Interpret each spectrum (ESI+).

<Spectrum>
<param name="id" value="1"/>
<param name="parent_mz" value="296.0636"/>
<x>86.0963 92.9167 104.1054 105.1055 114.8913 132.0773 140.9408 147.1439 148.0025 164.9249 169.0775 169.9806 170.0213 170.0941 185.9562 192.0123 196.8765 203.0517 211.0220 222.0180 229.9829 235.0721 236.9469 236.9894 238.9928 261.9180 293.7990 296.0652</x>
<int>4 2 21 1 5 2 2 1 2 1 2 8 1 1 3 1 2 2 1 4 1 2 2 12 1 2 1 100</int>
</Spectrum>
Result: [M+K]+ of C8H20NO6P, probably Glycero-3-phosphocholine, C[N+](C)(C)CCOP(=O)([O-])OCC(O)CO. A better scan would help confirm this. Retention time: 0.3 min.
Structure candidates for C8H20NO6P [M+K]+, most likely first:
- Glycero-3-phosphocholine, C[N+](C)(C)CCOP(=O)([O-])OCC(O)CO 0.86
- other 0.14
Peak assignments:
- 86.0963 = C5H12N+
- 104.1054 = C5H14NO+ choline
- 236.9894 = C5H11KO6P+ loss of C3H9N
- 296.0652 = precursor

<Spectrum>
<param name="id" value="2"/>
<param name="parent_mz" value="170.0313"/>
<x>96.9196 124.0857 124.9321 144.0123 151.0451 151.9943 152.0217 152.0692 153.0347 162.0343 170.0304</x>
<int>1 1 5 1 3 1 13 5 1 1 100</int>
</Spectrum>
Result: Tentatively Creatine, CN(CC(=O)O)C(=N)N (C4H9N3O2, [M+K]+). This ion alone may not settle the call. Retention time: 0.3 min.
Peak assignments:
- 152.0217 = C4H7KN3O+ loss of H2O
- 170.0304 = precursor

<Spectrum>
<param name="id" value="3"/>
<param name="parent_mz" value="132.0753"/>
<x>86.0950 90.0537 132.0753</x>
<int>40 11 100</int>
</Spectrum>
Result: The ion is C4H10N3O2+. Retention time: 0.3 min.

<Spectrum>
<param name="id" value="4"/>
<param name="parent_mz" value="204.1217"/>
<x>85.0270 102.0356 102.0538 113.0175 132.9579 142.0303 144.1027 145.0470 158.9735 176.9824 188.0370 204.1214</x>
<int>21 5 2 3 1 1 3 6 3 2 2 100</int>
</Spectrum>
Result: The ion is C9H18NO4+. A better scan would help confirm this. Retention time: 0.4 min.
Structure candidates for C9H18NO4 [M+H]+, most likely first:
- Acetylcarnitine, CC(=O)OC(CC(=O)O)C[N+](C)(C)C 0.30
- other 0.70
Peak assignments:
- 85.0270 = C4H5O2+
- 102.0538 = C4H8NO2+
- 204.1214 = precursor

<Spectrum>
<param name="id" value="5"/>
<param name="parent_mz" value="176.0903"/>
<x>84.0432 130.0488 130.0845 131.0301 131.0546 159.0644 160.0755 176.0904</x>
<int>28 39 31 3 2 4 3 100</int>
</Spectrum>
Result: [M+H]+ of C7H13NO4, probably Poly(gamma-ethyl L-glutamate), CCOC(=O)CCC(N)C(=O)O. Class: Carboxylic acids and derivatives. Retention time: 0.4 min.
Structure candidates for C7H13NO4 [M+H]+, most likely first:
- Poly(gamma-ethyl L-glutamate), CCOC(=O)CCC(N)C(=O)O 0.76
- other 0.24
Peak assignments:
- 84.0432 = C4H6NO+ loss of C3H8O3
- 130.0488 = C5H8NO3+ loss of C2H6O
- 130.0845 = C6H12NO2+ loss of CH2O2
- 159.0644 = C7H11O4+ loss of NH3
- 176.0904 = precursor

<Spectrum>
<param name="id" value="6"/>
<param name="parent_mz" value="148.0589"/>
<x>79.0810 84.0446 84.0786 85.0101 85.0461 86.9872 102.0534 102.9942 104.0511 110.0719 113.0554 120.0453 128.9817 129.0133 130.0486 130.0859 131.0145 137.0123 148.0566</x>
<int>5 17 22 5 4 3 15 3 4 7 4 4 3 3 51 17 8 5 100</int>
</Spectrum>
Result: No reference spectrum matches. Formula: undetermined. Precursor loses H2O to 130.0486, CH2O2 to 102.0534. Small ions: 130.0486 C5H8NO3+, 102.0534 C4H8NO2+, 84.0446 C4H6NO+. Retention time: 0.5 min.

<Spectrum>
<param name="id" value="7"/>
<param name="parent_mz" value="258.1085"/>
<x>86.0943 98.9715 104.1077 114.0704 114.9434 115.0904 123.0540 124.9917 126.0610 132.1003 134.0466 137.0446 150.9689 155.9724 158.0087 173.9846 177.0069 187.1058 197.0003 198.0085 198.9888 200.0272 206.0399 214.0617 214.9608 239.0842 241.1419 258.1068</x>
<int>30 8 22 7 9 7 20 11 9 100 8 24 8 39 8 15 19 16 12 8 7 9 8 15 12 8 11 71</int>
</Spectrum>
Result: Best ion formula, uncertain: C8H21NO6P+. A better scan would help confirm this. Retention time: 0.5 min.

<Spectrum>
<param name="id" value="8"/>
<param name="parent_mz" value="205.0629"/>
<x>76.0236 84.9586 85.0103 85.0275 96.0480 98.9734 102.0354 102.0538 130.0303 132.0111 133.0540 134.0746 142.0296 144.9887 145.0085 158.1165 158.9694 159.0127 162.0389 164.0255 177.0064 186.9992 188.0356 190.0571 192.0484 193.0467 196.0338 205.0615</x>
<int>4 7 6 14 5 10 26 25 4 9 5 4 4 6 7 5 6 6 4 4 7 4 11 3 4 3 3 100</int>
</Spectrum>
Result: Best ion formula, uncertain: C7H13N2O3S+. A better scan would help confirm this. Retention time: 0.6 min.

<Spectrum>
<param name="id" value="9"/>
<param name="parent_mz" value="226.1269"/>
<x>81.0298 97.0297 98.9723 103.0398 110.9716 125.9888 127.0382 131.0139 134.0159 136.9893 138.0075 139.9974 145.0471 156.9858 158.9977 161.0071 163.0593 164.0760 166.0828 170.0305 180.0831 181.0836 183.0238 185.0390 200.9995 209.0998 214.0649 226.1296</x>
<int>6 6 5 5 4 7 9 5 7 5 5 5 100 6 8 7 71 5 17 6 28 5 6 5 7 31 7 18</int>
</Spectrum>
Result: Best ion formula, uncertain: C8H20NO6+. Retention time: 0.6 min.
Structure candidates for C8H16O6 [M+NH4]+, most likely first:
- Eleutheroside C, CCOC1OC(CO)C(O)C(O)C1O 0.43
- other 0.57
Peak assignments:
- 127.0382 = C6H7O3+ loss of C2H13NO3
- 145.0471 = C6H9O4+ loss of C2H11NO2
- 163.0593 = C6H11O5+ loss of C2H9NO
- 209.0998 = C8H17O6+ loss of NH3

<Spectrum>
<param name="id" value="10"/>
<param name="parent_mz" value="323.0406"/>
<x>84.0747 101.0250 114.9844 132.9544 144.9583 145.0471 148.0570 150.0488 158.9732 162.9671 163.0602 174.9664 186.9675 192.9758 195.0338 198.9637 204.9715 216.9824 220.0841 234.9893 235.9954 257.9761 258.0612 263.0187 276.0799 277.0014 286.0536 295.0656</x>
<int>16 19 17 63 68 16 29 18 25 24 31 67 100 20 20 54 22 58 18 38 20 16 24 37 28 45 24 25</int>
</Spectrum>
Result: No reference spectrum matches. Formula: undetermined. Precursor loses C2H4O2 to 263.0187. Retention time: 0.7 min.

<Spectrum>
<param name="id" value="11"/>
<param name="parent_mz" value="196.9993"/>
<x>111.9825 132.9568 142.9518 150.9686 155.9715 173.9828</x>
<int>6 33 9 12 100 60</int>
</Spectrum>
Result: Likely inorganic or metal-containing ion. Retention time: 0.7 min.

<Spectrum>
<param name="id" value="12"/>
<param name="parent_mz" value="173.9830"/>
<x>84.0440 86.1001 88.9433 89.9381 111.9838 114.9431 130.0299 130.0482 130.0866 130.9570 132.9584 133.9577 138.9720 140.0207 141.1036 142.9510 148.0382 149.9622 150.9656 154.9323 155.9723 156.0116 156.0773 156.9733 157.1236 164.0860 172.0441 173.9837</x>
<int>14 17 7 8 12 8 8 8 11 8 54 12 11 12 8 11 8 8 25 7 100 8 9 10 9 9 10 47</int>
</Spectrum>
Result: Likely inorganic or metal-containing ion. A better scan would help confirm this. Retention time: 0.7 min.

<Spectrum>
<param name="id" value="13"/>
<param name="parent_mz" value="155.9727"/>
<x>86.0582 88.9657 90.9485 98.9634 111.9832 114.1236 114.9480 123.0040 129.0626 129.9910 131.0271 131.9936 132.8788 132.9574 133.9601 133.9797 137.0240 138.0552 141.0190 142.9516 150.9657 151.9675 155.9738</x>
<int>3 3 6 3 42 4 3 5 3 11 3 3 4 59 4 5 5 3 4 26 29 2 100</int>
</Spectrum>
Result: Likely inorganic or metal-containing ion. Retention time: 0.7 min.

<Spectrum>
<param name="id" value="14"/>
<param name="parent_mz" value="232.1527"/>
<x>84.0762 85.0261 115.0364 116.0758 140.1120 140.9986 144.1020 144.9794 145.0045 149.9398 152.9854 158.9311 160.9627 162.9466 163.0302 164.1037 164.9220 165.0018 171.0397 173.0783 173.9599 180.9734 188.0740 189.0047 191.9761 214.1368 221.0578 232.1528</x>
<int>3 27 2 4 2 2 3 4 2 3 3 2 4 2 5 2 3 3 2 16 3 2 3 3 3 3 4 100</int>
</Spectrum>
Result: Best ion formula, uncertain: C11H22NO4+. Retention time: 0.8 min.

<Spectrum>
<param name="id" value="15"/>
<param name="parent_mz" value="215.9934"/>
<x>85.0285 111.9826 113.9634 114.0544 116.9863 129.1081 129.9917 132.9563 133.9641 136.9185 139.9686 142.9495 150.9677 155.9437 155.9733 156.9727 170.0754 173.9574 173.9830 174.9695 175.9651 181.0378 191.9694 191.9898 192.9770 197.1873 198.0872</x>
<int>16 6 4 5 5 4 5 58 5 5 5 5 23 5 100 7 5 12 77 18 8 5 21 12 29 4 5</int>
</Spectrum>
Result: Likely inorganic or metal-containing ion. Retention time: 0.8 min.

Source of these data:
Organism: Mus musculus
Mass spectrometer: Bruker impact HD (Q-TOF)
Study design: Metabolomics of maternal and fetal tissues and biofluids in a mouse maternal immune stimulation (MIA) model at embryonic day 17.5. Dams were injected with saline or poly(I:C), and many organs were sampled to study the fetomaternal metabolome and the microbiome's role.
Preparation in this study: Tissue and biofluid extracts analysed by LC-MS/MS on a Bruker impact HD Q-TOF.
Time: embryonic day 17.5
Dataset: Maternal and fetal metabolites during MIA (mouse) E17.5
Tags: Microbiome, pregnancy, fetomaternal
Accession: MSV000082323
